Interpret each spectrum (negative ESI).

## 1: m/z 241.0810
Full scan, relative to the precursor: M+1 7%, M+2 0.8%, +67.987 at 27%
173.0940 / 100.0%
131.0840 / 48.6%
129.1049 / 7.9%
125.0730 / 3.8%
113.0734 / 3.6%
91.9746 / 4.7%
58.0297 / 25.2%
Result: No confident formula. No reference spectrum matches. It comes off at 11.4 min. Energy setting: 53.

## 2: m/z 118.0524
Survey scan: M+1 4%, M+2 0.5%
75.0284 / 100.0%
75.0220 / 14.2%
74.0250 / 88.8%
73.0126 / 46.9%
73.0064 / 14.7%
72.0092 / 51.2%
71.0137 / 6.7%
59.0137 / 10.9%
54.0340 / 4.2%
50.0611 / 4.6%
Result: No confident formula. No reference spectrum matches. It comes off at 11.3 min. Energy setting: 53.

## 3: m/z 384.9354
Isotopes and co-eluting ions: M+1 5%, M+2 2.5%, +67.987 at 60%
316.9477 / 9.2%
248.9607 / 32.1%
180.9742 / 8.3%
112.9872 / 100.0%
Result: Reads as salt cluster ion (C6O6F9Na2-). It comes off at 11.4 min. Energy setting: 53.

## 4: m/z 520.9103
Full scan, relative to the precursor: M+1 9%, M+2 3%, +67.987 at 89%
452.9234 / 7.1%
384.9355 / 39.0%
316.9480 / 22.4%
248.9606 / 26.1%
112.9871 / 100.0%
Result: Reads as inorganic or metal-containing ion. It comes off at 11.5 min. Energy setting: 53.

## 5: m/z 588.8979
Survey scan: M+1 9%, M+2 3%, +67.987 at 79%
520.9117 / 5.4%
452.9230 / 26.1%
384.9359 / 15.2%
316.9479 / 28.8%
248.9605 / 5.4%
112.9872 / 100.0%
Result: Reads as inorganic or metal-containing ion. It comes off at 11.5 min. Energy setting: 53.

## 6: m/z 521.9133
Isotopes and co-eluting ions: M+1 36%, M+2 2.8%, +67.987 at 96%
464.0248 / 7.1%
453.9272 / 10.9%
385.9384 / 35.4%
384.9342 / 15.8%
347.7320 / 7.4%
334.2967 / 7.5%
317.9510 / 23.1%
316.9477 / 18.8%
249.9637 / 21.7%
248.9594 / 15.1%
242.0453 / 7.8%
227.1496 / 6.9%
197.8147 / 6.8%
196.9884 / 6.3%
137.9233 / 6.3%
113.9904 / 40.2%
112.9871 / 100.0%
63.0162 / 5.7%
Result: Reads as inorganic or metal-containing ion. It comes off at 11.5 min. Energy setting: 53.

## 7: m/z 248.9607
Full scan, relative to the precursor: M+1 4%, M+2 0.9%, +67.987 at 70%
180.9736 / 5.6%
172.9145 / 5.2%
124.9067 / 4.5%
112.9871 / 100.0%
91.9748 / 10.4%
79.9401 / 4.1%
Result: Reads as inorganic or metal-containing ion. It comes off at 11.4 min. Energy setting: 53.

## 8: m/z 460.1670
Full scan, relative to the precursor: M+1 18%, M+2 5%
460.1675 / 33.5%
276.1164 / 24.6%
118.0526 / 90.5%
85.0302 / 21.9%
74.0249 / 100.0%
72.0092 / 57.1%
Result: No confident formula. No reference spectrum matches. It comes off at 11.3 min. Energy setting: 53.

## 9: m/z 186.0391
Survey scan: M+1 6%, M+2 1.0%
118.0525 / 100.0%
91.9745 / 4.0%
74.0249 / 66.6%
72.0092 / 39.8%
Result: No confident formula. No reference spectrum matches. It comes off at 11.3 min. Energy setting: 53.

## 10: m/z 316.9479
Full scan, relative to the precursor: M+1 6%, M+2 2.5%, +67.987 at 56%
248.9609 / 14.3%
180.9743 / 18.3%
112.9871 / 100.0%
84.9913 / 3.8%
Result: Reads as salt cluster ion (C5HO6F6Na2-). It comes off at 11.4 min. Energy setting: 53.

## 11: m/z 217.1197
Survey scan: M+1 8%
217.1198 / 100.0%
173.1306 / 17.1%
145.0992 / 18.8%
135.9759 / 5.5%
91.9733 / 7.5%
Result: Mass differences fit CO2 to 173.1306. Ion C9H17N2O4-, likely [M-H]- of C9H18N2O4; structure open. It comes off at 11.2 min. Energy setting: 53.

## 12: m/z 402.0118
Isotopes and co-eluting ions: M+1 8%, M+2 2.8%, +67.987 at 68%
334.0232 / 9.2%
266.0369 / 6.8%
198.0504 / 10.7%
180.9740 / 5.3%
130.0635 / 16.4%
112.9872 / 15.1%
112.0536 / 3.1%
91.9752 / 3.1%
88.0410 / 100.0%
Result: No confident formula. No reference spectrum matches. It comes off at 11.4 min. Energy setting: 53.

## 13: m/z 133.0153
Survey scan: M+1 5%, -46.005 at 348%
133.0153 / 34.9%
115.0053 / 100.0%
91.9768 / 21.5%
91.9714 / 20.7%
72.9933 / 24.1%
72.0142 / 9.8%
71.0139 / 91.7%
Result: Mass differences fit H2O to 115.0053. No confident formula. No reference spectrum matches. It comes off at 11.2 min. Energy setting: 53.

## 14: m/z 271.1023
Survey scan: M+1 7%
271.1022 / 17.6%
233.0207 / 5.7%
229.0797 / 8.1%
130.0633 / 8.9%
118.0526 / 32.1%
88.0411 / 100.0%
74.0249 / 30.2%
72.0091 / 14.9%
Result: No confident formula. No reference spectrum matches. It comes off at 11.4 min. Energy setting: 53.

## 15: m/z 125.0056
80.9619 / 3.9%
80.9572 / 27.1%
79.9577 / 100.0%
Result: Reads as inorganic or metal-containing ion. The spectrum may be mixed. It comes off at 11.2 min. Energy setting: 53.

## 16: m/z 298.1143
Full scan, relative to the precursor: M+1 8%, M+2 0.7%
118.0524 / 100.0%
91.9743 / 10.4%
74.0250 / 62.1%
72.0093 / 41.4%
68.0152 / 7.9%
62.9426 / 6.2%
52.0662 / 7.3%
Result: Mass differences fit C6H12O6 to 118.0524. No confident formula. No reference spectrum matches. It comes off at 11.3 min. Energy setting: 53.

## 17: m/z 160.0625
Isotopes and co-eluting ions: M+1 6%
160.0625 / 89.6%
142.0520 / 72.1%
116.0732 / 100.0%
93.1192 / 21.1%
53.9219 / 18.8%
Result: Best ion formula, uncertain: C7H6N5-. It comes off at 11.3 min. Energy setting: 53.

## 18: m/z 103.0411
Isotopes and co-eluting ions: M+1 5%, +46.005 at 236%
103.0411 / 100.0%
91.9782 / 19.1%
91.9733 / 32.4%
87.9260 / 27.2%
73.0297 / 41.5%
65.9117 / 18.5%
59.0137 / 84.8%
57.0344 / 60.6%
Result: No confident formula. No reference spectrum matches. It comes off at 11.3 min. Energy setting: 53.

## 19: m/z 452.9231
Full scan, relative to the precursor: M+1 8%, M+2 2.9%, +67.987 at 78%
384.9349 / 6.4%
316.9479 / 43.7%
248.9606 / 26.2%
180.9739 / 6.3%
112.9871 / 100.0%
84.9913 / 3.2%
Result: Reads as inorganic or metal-containing ion. It comes off at 11.5 min. Energy setting: 53.

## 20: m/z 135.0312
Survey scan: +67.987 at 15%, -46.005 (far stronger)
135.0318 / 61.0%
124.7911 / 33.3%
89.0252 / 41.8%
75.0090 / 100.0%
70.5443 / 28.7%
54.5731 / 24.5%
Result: Best ion formula, uncertain: C5H3N4O-. A better scan would help confirm this. Much of the strong signal is not assigned to this ion. It comes off at 11.4 min. Energy setting: 53.

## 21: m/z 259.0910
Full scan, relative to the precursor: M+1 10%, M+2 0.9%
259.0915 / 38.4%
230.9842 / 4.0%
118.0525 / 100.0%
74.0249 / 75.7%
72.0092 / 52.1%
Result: No confident formula. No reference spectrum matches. It comes off at 11.3 min. Energy setting: 53.

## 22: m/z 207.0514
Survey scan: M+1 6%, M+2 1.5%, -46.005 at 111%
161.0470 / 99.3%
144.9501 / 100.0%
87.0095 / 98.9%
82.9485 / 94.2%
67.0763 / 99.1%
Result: Mass differences fit CH2O2 to 161.0470. Best ion formula, uncertain: C7H11O7-. A better scan would help confirm this. It comes off at 11.2 min. Energy setting: 53.

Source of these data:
Organism or sample type: Rattus norvegicus
Instrument: Thermo Q Exactive Orbitrap
Sample metadata: material: serum; dose: 15 mg/kg/day; health: control (group housed); time: 3 weeks treatment; treatment: fluoxetine; group: Control
Project: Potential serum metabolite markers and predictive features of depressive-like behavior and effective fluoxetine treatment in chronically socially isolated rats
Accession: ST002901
